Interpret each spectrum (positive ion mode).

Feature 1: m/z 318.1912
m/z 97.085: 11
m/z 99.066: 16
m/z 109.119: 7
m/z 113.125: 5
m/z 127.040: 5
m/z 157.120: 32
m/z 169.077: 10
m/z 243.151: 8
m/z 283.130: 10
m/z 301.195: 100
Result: The ion is C15H28NO6+. A better scan would help confirm this. Much of the strong signal is not assigned to this ion. RT 8.2 min.

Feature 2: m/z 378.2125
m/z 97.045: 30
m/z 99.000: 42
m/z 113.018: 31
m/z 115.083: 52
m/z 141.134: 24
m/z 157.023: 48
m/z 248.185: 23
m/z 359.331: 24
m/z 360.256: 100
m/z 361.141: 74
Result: Best ion formula, uncertain: C17H32NO8+. A better scan would help confirm this. RT 7.0 min.

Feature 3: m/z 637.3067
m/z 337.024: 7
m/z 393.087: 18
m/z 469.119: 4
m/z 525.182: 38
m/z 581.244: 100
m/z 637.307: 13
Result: Neutral losses: C4H8 to 581.244. Formula candidates: C29H49O15+ (92% of fragment height). Top candidate: [M+H]+ of C29H48O15. Under C29H49O15+: main product ions: 581.244 C25H41O15+, 525.182 C21H33O15+, 469.119 C17H25O15+, 393.087 C11H21O15+, 337.024 C7H13O15+. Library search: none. RT 8.3 min.

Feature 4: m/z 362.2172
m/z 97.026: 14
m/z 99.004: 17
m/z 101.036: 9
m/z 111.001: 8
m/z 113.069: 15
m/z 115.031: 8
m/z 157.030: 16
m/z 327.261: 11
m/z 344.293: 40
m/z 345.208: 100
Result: The ion is C17H32NO7+. A better scan would help confirm this. RT 8.2 min.

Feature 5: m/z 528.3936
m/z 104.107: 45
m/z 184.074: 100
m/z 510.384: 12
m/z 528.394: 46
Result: Neutral losses: H2O to 510.384. Fragments with one fitting formula: 104.107 C5H14NO+. No confident formula. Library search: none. RT 7.7 min.

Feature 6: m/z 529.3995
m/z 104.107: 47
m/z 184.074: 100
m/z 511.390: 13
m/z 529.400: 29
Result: Neutral losses: H2O to 511.390. Formula candidates: C32H53N2O4+ (89% of fragment height); C25H58N2O7P+ (96% of fragment height). Top candidate: [M+H]+ of C32H52N2O4. Under C32H53N2O4+: fragments: 511.390 C32H51N2O3+, 104.107 C5H14NO+. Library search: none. RT 7.7 min.

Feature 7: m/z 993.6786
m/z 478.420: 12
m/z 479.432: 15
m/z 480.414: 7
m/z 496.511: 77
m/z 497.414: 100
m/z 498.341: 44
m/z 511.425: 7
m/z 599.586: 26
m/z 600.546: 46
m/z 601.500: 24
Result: Best ion formula, uncertain: C48H101N2O14P2+. What was isolated is the M+2 isotope of that ion. Confidence 0.84. RT 7.6 min.

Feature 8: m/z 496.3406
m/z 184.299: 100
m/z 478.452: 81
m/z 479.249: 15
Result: Best ion formula, uncertain: C24H51NO7P+. Much of the strong signal is not assigned to this ion. RT 7.2 min.

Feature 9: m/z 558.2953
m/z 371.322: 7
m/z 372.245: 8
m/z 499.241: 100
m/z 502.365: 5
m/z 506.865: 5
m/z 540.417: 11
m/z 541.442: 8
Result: The ion is C26H50KNO7P+. Another ion of the same compound would help confirm this. RT 6.9 min.

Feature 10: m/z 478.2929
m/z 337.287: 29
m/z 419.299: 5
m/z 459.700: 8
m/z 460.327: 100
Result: The ion is C23H45NO7P+. A better scan would help confirm this. RT 7.2 min.

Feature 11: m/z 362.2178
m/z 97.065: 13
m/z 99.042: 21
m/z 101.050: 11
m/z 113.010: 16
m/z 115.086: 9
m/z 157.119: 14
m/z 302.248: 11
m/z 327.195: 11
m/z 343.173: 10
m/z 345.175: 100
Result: The ion is C17H32NO7+. A better scan would help confirm this. RT 7.2 min.

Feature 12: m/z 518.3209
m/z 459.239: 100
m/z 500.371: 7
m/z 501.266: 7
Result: The ion is C24H50NNaO7P+. A better scan would help confirm this. RT 7.5 min.

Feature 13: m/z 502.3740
m/z 121.065: 54 (C8H9O+)
m/z 133.086: 100
m/z 165.091: 77 (C10H13O2+)
m/z 177.112: 24
m/z 209.118: 30 (C12H17O3+)
m/z 247.206: 52 (C17H27O+)
m/z 291.232: 80
m/z 359.207: 46 (C18H31O7+)
m/z 361.274: 74
m/z 443.257: 88
Result: Tentatively CCCCCCCCCc1ccc(OCCOCCOCCOCCOCCOCCO)cc1 (C27H48O7, [M+NH4]+). Confidence 0.50. RT 6.8 min.
Candidates for C27H48O7 [M+NH4]+, with the chance of each: CCCCCCCCCc1ccc(OCCOCCOCCOCCOCCOCCO)cc1: 0.50; none of these: 0.50

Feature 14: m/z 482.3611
m/z 104.107: 100 (C5H14NO+)
m/z 125.000: 6 (C2H6O4P+)
m/z 184.074: 28 (C5H15NO4P+)
m/z 482.361: 53 (C24H53NO6P+ precursor)
Result: Probably LPC O-16:0, C24H52NO6P, as [M+H]+. Confidence 0.84. RT 8.2 min.

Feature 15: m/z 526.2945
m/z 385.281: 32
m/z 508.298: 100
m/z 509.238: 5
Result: Best ion formula, uncertain: C30H36N7O2+. A better scan would help confirm this. RT 6.8 min.

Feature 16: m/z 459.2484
m/z 146.982: 29 (C2H5NaO4P+)
m/z 313.275: 23 (C19H37O3+)
m/z 415.223: 4
m/z 459.250: 100 (C21H41NaO7P+ precursor)
Result: Tentatively C=COP(=O)(O)OCC(O)COC(=O)CCCCCCCCCCCCCCC or a related isomer (C21H41O7P, [M+Na]+). Likely class: Glycerophospholipids. Confidence 0.51. RT 7.6 min.
Candidates for C21H41O7P [M+Na]+, with the chance of each: C=COP(=O)(O)OCC(O)COC(=O)CCCCCCCCCCCCCCC: 0.25; CCCCCCCCCCCCCCCC(=O)OCC(O)COP1(=O)OCCO1 (in silico): 0.10; none of these: 0.65

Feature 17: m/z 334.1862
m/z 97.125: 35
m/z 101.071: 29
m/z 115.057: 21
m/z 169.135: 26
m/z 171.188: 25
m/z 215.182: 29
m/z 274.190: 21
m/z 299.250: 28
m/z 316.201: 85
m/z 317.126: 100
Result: The ion is C15H28NO7+. A better scan would help confirm this. RT 7.4 min.

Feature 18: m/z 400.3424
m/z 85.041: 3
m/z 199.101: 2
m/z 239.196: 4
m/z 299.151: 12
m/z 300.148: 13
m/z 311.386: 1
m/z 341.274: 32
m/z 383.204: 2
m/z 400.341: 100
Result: The ion is C23H46NO4+. RT 7.3 min.

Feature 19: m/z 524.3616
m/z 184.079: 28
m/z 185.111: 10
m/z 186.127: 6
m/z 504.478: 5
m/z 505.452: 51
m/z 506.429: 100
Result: Best ion formula, uncertain: C26H53NO7P+. What was isolated is the M+2 isotope of that ion. RT 7.8 min.

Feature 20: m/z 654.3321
m/z 393.086: 12 (C15H23O8P2+)
m/z 525.181: 16 (C25H35O8P2+)
m/z 581.243: 100 (C29H43O8P2+ (loss of C4H11N))
m/z 598.271: 5 (C29H46NO8P2+ (loss of C4H8))
m/z 637.306: 36 (C33H51O8P2+ (loss of NH3))
m/z 654.327: 7 (C33H54NO8P2+ precursor)
Result: Best ion formula, uncertain: C33H54NO8P2+. Confidence 0.58. RT 7.9 min.
Candidates for C33H50O8P2 [M+NH4]+, with the chance of each: CC(C)(C)c1ccc(OP2(=O)OCC3(CO2)COP(=O)(Oc2ccc(C(C)(C)C)cc2C(C)(C)C)OC3)c(C(C)(C)C)c1: 0.33; none of these: 0.67

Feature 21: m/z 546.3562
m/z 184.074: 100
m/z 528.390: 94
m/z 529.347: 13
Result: The ion is C28H53NO7P+. Much of the strong signal is not assigned to this ion. RT 7.1 min.

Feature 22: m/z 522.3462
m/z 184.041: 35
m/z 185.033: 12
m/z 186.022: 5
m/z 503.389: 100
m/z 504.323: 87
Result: The ion is C26H51NO7P+. What was isolated is the M+2 isotope of that ion. RT 6.8 min.

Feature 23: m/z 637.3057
m/z 337.024: 7 (C11H15O8P2+)
m/z 393.087: 16 (C15H23O8P2+)
m/z 469.119: 4 (C21H27O8P2+)
m/z 525.182: 38 (C25H35O8P2+)
m/z 581.244: 100 (C29H43O8P2+ (loss of C4H8))
m/z 637.307: 13 (C33H51O8P2+ precursor)
Result: Best ion formula, uncertain: C33H51O8P2+. Another ion of the same compound would help confirm this. Confidence 0.64. RT 7.9 min.

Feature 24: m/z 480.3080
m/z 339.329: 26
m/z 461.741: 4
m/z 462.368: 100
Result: The ion is C23H47NO7P+. A better scan would help confirm this. Much of the strong signal is not assigned to this ion. RT 8.0 min.

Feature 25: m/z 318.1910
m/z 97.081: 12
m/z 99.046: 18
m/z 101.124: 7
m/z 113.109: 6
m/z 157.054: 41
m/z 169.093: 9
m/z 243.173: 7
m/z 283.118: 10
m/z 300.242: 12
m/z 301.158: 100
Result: The ion is C15H28NO6+. A better scan would help confirm this. Much of the strong signal is not assigned to this ion. RT 7.2 min.

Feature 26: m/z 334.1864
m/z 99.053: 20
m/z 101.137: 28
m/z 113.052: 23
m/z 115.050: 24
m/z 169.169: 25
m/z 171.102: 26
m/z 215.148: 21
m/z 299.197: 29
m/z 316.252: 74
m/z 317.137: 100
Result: Fragments with one fitting formula: 171.102 C9H15O3+, 169.169 C10H21N2+, 115.050 C4H7N2O2+. No confident formula. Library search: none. RT 8.2 min.

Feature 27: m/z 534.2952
m/z 104.107: 100 (C5H14NO+)
m/z 475.223: 42 (C21H41KO7P+ (loss of C3H9N))
m/z 534.294: 13 (C24H50KNO7P+ precursor)
Result: Tentatively the lipid LPC 16:0 (C24H50NO7P, [M+K]+). Confidence 0.51. RT 7.7 min.

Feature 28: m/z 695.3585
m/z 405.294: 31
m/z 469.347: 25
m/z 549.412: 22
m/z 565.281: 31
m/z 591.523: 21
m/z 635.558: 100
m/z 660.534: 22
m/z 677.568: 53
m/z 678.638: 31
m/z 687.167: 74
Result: Best ion formula, uncertain: C35H57N2O8P2+. Another ion of the same compound would help confirm this. RT 8.1 min.

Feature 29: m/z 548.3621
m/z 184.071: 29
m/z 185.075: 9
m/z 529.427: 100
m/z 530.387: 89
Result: The ion is C28H53NO7P+. What was isolated is the M+2 isotope of that ion. RT 7.3 min.

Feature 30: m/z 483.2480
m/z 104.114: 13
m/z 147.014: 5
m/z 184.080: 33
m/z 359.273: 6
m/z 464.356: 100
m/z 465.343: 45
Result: Best ion formula, uncertain: C23H41NaO7P+. Another ion of the same compound would help confirm this. Much of the strong signal is not assigned to this ion. RT 6.9 min.

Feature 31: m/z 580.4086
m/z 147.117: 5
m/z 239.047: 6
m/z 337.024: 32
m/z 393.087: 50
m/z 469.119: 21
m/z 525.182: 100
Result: Best ion formula, uncertain: C28H59N3O7P+. A better scan would help confirm this. Much of the strong signal is not assigned to this ion. RT 7.9 min.

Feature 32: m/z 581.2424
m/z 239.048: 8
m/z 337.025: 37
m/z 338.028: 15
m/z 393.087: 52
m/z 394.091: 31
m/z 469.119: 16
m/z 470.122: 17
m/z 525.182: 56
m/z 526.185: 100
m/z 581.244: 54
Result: Neutral losses: C4H8 to 525.182. No confident formula. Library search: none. RT 8.0 min.

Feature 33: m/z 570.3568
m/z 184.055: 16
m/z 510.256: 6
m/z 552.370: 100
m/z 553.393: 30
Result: Best ion formula, uncertain: C30H53NO7P+. A better scan would help confirm this. Much of the strong signal is not assigned to this ion. RT 7.3 min.

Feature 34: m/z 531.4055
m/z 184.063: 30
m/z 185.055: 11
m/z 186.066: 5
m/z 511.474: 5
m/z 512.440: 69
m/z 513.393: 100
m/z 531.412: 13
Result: Best ion formula, uncertain: C33H55O5+. A better scan would help confirm this. RT 7.8 min.

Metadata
Mass spectrometer: LTQ Velos ETD
Run type: pooled QC
Method: LC-MS/MS lipidomics positive mode
Project: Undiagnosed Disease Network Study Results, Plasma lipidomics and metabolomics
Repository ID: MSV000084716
